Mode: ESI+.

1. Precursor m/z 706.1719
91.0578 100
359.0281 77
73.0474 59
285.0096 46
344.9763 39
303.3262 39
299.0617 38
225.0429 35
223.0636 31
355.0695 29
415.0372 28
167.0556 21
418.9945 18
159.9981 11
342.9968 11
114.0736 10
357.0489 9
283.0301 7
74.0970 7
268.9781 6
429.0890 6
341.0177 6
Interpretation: Reads as siloxane background ion. Estimated probability 0.95. Eluted at 10.7 min.

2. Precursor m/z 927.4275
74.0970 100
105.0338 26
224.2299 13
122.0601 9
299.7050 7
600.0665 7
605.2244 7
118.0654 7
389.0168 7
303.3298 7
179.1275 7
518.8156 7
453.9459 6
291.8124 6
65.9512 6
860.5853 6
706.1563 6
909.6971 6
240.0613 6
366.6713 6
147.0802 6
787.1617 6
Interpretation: Ion formula probably C51H63N2O14+. Estimated probability 0.66. Eluted at 9.8 min.
Assigned peaks: m/z 74.0970 C4H12N+; m/z 105.0338 C7H5O+; m/z 118.0654 C8H8N+; m/z 122.0601 C7H8NO+; m/z 147.0802 C10H11O+; m/z 179.1275 C8H19O4+; m/z 605.2244 C30H37O13+
Structure candidates for C51H59NO14 [M+NH4]+, most likely first: CC(=O)OC1C(=O)C2(C)C(O)CC3OCC3(OC(C)=O)C2C(OC(=O)c2ccccc2)C2(O)CC(OC(=O)C(OC(C)(C)C)C(NC(=O)c3ccccc3)c3ccccc3)C(C)=C1C2(C)C (0.13); CC(=O)OC1C(=O)C2(C)C(O)CC3OCC3(OC(C)=O)C2C(OC(=O)c2ccccc2)C2(O)CC(OC(=O)C(O)C(NC(=O)c3ccc(C(C)(C)C)cc3)c3ccccc3)C(C)=C1C2(C)C (0.05); CC(=O)OC12COC1CC(OC(=O)c1ccccc1)C1(C)C(=O)C(O)C3=C(C)C(OC(=O)C(C)C(NC(=O)OC(C)(C)C)c4ccccc4)CC(O)(C(OC(=O)c4ccccc4)C21)C3(C)C (0.04); CCCCCC(=O)OC1C(=O)C2(C)C(O)CC3OCC3(OC(C)=O)C2C(OC(=O)c2ccccc2)C2(O)CC(OC(=O)C(O)C(NC(=O)c3ccccc3)c3ccccc3)C(C)=C1C2(C)C (0.03); none of these (0.75)

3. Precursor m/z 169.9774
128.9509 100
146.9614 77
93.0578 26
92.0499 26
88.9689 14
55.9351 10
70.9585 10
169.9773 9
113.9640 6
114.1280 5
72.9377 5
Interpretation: Reads as inorganic or metal-containing ion. Estimated probability 0.80. Eluted at 14.0 min.

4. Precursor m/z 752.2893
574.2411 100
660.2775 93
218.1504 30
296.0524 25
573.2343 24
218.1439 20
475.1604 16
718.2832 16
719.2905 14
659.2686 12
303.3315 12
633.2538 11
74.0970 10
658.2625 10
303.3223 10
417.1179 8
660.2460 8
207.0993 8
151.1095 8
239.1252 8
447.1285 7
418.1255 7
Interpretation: Ion C37H47NNaO14+, likely [M+Na]+ of C37H47NO14; structure open. Estimated probability 0.80. Eluted at 9.8 min.
Assigned peaks: m/z 74.0970 C4H12N+; m/z 151.1095 C8H16NaO+; m/z 207.0993 C10H16NaO3+; m/z 239.1252 C11H20NaO4+; m/z 296.0524 C14H11NNaO5+; m/z 417.1179 C21H21O9+; m/z 418.1255 C22H21NNaO6+; m/z 447.1285 C22H23O10+; m/z 475.1604 C24H27O10+; m/z 573.2343 C30H37O11+; m/z 574.2411 C31H37NNaO8+; m/z 658.2625 C35H41NNaO10+ (C2H6O4 lost); m/z 660.2460 C36H38NO11+ (CH9NaO3 lost); m/z 660.2775 C35H43NNaO10+ (C2H4O4 lost)

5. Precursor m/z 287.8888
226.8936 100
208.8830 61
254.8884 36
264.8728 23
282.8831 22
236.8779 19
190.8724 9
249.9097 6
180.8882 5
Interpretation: Reads as inorganic or metal-containing ion. Estimated probability 0.80. Eluted at 14.0 min.

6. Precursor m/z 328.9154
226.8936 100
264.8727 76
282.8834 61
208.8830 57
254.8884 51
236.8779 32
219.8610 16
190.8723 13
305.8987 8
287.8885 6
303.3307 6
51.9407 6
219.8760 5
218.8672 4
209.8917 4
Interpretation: Reads as inorganic or metal-containing ion. Estimated probability 0.80. Eluted at 14.0 min.

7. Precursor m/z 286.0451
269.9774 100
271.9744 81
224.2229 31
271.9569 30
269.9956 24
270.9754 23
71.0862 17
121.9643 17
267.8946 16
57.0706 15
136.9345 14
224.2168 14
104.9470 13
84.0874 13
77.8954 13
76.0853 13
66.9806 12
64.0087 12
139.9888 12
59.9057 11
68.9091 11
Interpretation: Reads as inorganic or metal-containing ion. A better scan would help confirm this. Estimated probability 0.78. Eluted at 15.9 min.

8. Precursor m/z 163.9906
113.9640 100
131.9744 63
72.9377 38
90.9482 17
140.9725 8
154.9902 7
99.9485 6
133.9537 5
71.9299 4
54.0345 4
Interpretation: Reads as inorganic or metal-containing ion. Estimated probability 0.80. Eluted at 14.0 min.

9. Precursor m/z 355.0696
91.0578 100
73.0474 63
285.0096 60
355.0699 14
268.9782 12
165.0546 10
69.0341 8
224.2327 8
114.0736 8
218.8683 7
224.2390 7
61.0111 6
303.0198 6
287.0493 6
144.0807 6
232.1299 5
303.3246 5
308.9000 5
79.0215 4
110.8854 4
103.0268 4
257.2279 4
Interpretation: Reads as siloxane background ion. Estimated probability 0.95. Eluted at 10.2 min.

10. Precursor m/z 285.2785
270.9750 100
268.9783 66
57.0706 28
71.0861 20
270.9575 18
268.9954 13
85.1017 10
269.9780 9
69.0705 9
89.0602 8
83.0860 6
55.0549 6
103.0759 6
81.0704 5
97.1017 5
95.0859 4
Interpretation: Ion C18H37O2+, likely [M+H]+ of C18H36O2; structure open. Much of the strong signal is not assigned to this ion. Eluted at 15.1 min.

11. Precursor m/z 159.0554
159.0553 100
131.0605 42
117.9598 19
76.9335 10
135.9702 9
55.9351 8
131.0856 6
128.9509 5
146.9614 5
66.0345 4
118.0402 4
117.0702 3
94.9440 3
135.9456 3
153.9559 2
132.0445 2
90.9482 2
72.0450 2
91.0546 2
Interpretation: Losses from the precursor: CO to 131.0605. By mass alone: 131.0605 C8H7N2+, 118.0402 C6H4N3+. Eluted at 14.0 min.

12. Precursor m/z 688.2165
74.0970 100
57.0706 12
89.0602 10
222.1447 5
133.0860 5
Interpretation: By mass alone: 133.0860 C6H13O3+, 89.0602 C4H9O2+. Eluted at 10.3 min.

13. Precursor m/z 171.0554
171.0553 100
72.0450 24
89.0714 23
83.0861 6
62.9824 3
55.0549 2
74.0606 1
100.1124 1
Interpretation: By mass alone: 89.0714 C3H9N2O+, 74.0606 C3H8NO+. Eluted at 12.2 min.

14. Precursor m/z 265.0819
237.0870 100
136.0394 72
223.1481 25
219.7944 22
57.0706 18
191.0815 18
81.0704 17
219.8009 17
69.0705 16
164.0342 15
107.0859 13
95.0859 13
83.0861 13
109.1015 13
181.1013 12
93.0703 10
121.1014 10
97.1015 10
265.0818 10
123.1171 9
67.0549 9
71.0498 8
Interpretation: Ion formula probably C12H13N2O5+. Estimated probability 0.74. Eluted at 9.8 min.
Assigned peaks: m/z 57.0706 C4H9+; m/z 67.0549 C5H7+; m/z 69.0705 C5H9+; m/z 71.0498 C4H7O+; m/z 81.0704 C6H9+; m/z 93.0703 C7H9+; m/z 107.0859 C8H11+; m/z 121.1014 C9H13+; m/z 136.0394 C7H6NO2+; m/z 164.0342 C8H6NO3+; m/z 191.0815 C10H11N2O2+ (C2H2O3 lost); m/z 237.0870 C11H13N2O4+ (CO lost); m/z 265.0818 precursor
Structure candidates for C12H14N2O6 [M+H-H2O]+, most likely first: N-(3-formamido-2-hydroxybenzoyl)-l-threonine, CC(O)C(NC(=O)c1cccc(NC=O)c1O)C(=O)O (0.30); none of these (0.70)

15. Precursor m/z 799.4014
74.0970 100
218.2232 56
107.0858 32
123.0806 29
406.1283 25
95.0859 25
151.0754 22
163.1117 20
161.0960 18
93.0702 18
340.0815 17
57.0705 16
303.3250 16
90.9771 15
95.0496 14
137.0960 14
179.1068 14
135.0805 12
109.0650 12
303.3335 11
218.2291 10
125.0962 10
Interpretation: Ion C42H59N2O13+, likely [M+H]+ of C42H58N2O13; structure open. Estimated probability 0.71. Eluted at 12.3 min.
Assigned peaks: m/z 57.0705 C4H9+; m/z 74.0970 C4H12N+; m/z 93.0702 C7H9+; m/z 95.0496 C6H7O+; m/z 95.0859 C7H11+; m/z 107.0858 C8H11+; m/z 109.0650 C7H9O+; m/z 123.0806 C8H11O+; m/z 125.0962 C8H13O+; m/z 135.0805 C9H11O+; m/z 137.0960 C9H13O+; m/z 151.0754 C9H11O2+; m/z 161.0960 C11H13O+; m/z 163.1117 C11H15O+; m/z 179.1068 C11H15O2+; m/z 340.0815 C18H14NO6+; m/z 406.1283 C23H20NO6+

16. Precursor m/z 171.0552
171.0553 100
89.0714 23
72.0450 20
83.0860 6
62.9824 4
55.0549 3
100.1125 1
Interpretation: By mass alone: 89.0714 C3H9N2O+. Eluted at 12.9 min.

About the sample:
Instrument: Q Exactive HF
Preparation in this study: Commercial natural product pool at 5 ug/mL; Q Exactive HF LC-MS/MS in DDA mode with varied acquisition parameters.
Sample: dose: 5 ug/mL; material: commercial natural products pool; method: DDA, MS2 resolution 60K
Study: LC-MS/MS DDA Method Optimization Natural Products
Keywords: Natural compounds, Parameters, DDA
Accession: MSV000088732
